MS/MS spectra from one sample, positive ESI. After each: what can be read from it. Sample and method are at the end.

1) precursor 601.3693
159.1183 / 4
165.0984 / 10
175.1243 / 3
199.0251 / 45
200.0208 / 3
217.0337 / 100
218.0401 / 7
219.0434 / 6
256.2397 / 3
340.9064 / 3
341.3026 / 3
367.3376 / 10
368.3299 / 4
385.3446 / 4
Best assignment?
C33H54NaO8+; most likely C33H54O8 as [M+Na]+. No structure assigned. Retention time: 6.6 min.
Assigned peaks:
  199.0251 C8H7O6+
  217.0337 C8H9O7+
  367.3376 C27H43+

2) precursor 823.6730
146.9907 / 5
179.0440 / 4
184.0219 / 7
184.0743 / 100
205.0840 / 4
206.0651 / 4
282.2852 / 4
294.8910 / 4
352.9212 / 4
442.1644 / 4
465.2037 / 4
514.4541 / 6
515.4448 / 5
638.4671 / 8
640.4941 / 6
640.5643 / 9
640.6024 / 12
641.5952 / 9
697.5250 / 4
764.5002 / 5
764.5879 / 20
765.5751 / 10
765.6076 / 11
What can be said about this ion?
C48H92N2O6P+; most likely C48H91N2O6P as [M+H]+. No structure assigned. Likely class: Sphingolipids. This scan alone may not settle the call. Retention time: 8.0 min.
Assigned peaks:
  179.0440 C8H7N2O3+
  640.5643 C42H74NO3+
  640.6024 C43H78NO2+
  697.5250 C39H74N2O6P+
  764.5879 C45H83NO6P+ loss of C3H9N
  765.6076 C46H86O6P+ loss of C2H6N2

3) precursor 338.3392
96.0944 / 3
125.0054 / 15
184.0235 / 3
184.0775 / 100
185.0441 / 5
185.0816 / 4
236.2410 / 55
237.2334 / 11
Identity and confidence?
Tentative composition C22H44NO+. This scan alone may not settle the call. Retention time: 8.0 min.

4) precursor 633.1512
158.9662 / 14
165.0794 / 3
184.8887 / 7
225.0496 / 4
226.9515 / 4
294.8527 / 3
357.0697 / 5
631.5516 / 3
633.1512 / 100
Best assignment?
Reads as siloxane background ion. This scan alone may not settle the call. Retention time: 8.1 min.

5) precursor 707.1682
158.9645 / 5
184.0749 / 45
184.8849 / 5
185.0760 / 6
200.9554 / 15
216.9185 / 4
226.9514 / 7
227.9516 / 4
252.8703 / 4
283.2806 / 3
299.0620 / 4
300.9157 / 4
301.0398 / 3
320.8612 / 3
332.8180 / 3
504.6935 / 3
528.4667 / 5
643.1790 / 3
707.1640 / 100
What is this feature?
Reads as siloxane background ion. This scan alone may not settle the call. Retention time: 8.6 min.

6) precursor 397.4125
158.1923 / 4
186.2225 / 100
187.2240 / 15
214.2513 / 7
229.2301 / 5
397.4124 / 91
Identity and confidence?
Tentatively 1,3-didodecylurea, CCCCCCCCCCCCNC(=O)NCCCCCCCCCCCC or a related isomer (C25H52N2O, [M+H]+). Retention time: 8.6 min.
Structure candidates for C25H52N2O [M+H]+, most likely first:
  1,3-didodecylurea, CCCCCCCCCCCCNC(=O)NCCCCCCCCCCCC, p=67%
  not listed, p=33%
Assigned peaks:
  186.2225 C12H28N+
  214.2513 C14H32N+
  397.4124 C25H53N2O+ (precursor)

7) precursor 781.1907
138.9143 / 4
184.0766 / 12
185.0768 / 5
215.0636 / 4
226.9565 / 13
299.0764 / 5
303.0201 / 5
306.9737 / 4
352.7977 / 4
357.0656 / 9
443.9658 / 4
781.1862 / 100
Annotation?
Reads as siloxane background ion. This scan alone may not settle the call. Retention time: 8.9 min.

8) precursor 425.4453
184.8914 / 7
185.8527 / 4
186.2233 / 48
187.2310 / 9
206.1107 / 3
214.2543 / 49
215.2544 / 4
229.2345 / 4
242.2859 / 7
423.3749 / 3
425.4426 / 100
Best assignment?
Ion formula C27H57N2O+; adduct and structure open. This scan alone may not settle the call. Retention time: 9.1 min.

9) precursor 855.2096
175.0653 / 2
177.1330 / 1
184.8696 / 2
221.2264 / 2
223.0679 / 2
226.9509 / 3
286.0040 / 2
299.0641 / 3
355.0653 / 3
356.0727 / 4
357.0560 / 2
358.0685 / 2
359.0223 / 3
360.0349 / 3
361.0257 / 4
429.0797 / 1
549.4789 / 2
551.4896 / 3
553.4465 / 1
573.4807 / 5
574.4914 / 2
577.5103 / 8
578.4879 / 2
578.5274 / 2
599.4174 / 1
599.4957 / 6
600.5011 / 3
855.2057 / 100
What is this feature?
Tentative composition C42H40NaO18+. This scan alone may not settle the call. Retention time: 9.3 min.

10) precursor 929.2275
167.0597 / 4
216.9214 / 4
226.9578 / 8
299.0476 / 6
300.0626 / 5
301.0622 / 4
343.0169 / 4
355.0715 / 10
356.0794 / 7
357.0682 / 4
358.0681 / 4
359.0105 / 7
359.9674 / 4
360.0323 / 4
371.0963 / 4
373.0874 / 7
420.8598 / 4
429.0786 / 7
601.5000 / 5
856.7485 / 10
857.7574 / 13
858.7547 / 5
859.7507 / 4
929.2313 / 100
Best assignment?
Reads as siloxane background ion. This scan alone may not settle the call. Retention time: 9.7 min.

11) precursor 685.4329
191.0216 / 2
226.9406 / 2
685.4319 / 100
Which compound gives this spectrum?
Ion formula C42H63NaO4P+; adduct and structure open. Another ion of the same compound would help confirm this. Retention time: 9.8 min.

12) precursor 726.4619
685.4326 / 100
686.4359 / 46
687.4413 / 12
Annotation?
Formula candidates: C35H68NO14+ (score 0.12, explains 95%). Retention time: 9.8 min.

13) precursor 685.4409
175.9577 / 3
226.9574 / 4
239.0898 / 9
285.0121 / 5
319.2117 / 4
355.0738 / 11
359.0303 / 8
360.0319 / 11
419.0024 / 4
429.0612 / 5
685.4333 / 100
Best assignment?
Reads as siloxane background ion. This scan alone may not settle the call. Retention time: 10.3 min.

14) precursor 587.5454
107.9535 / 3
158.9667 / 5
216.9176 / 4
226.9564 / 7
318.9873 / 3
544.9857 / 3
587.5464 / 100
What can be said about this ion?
Reads as inorganic or metal-containing ion. This scan alone may not settle the call. Retention time: 10.6 min.

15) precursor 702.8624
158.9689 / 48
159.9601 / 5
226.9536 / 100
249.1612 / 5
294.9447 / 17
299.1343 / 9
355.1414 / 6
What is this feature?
Reads as salt cluster ion (C10O10F15Na6+). Retention time: 10.9 min.

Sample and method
Source given for the study: animalia
Mass spectrometer: maXis
Preparation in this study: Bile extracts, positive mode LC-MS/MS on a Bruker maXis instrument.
Method: positive mode LC-MS/MS, maXis
Material: bile
Study: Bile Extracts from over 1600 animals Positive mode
